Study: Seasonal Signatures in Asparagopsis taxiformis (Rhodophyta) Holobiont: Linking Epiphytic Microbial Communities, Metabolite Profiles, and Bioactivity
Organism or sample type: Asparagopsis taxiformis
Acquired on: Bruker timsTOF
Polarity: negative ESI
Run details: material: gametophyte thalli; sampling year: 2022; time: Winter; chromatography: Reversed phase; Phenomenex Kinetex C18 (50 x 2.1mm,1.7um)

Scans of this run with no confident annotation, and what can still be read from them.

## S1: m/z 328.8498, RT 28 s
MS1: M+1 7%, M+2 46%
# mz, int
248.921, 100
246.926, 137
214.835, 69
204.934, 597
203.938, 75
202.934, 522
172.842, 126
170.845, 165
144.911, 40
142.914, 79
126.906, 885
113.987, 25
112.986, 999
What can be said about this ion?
Likely inorganic or metal-containing ion.

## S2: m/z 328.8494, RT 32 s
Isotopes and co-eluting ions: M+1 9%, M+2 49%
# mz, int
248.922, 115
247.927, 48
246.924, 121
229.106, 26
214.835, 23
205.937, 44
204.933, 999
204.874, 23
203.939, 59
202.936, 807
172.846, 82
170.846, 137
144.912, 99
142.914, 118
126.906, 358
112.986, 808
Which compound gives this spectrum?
Likely inorganic or metal-containing ion.

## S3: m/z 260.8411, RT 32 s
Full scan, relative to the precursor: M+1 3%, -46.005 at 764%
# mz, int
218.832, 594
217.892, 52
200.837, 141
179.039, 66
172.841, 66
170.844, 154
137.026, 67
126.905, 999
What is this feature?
Ion formula probably C3H3Br2O4-. This ion alone may not settle the call. Some main peaks are unassigned, so the spectrum may be mixed.
